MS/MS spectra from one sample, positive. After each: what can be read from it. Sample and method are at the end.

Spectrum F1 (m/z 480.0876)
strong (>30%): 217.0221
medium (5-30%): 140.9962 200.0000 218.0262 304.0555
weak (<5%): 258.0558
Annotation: Mass differences fit C6H8O6 to 304.0555. Formula candidates: C20H22N3O7S2+ (score 0.09, explains 100%). Retention time: 1.1 min.

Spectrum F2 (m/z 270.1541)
strong (>30%): 103.0386 [C4H7O3+]
medium (5-30%): 87.0322 89.0599 [C4H9O2+] 121.0877 126.0119 131.0700 [C6H11O3+] 133.0849 [C6H13O3+] 194.0749
weak (<5%): 103.0696 104.0429 112.0222 119.0662 125.0027 133.0213 152.0149 182.0320 221.0749 263.9790
Annotation: Ion formula probably C10H24NO7+. Retention time: 1.0 min.

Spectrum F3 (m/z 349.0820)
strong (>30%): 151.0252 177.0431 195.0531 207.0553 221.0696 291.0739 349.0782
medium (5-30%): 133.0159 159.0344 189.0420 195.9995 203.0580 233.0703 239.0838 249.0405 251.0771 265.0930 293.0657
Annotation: Likely metal adduct ion. Retention time: 1.8 min.

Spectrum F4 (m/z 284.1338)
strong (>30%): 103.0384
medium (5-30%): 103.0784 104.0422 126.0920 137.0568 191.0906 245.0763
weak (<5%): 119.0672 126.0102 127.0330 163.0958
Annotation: Low-mass fragments fit 103.0384 C4H7O3+. Formula candidates: C10H22NO8+ (score 0.22, explains 48%). Retention time: 1.0 min.

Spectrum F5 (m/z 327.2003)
strong (>30%): 89.0589 [C4H9O2+] 133.0845 [C6H13O3+]
medium (5-30%): 134.0873 177.1127 195.1272
weak (<5%): 78.0320 88.0492 89.0369 90.0599 91.0614 107.0680 165.0181 178.1198 213.0477 221.1111 221.1401 239.1281 316.1919
Annotation: Tentatively heptaethylene glycol, OCCOCCOCCOCCOCCOCCOCCO (C14H30O8, [M+H]+). This ion alone may not settle the call. Retention time: 2.5 min.

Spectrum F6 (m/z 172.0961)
strong (>30%): 126.0905 [C7H12NO+ (loss of CH2O2)]
medium (5-30%): 98.0952 [C6H12N+ (loss of C2H2O3)] 127.0935
weak (<5%): 86.0541 91.0521 98.0606 99.0968 108.0807
Annotation: Ion C8H14NO3+, likely [M+H]+ of C8H13NO3; structure open. Class: Carboxylic acids and derivatives. A better scan would help confirm this. Retention time: 1.7 min.

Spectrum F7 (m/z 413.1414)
strong (>30%): 136.0609 162.0391 [C5H8NO5+]
medium (5-30%): 125.0053 126.0154 136.0207 137.0634 141.0002 149.0070 [C4H5O6+] 152.0160 209.0157 211.0276 230.0472 281.0990 [C10H13N6O4+] 282.0958
weak (<5%): 231.0132 [C8H7O8+] 231.0486 [C9H11O7+] 250.0534 283.0990 [C6H15N6O7+]
Annotation: [M+H]+ of C15H20N6O8, probably N6-Threonylcarbamoyladenosine, CC(O)C(NC(=O)Nc1ncnc2c1ncn2C1OC(CO)C(O)C1O)C(=O)O. Class: Purine nucleosides. Retention time: 2.1 min.
Candidates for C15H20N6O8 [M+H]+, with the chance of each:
- N6-Threonylcarbamoyladenosine, CC(O)C(NC(=O)Nc1ncnc2c1ncn2C1OC(CO)C(O)C1O)C(=O)O, p=74%
- something else, p=26%

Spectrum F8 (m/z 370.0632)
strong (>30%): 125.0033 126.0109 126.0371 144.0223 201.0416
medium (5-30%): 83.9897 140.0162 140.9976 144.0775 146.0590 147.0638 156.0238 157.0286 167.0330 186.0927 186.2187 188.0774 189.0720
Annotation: No confident match or formula. Retention time: 0.8 min.

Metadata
Organism or sample type: Homo sapiens
Mass spectrometer: maXis
Run details: material: plasma
Project: S aureus infection biomarkers
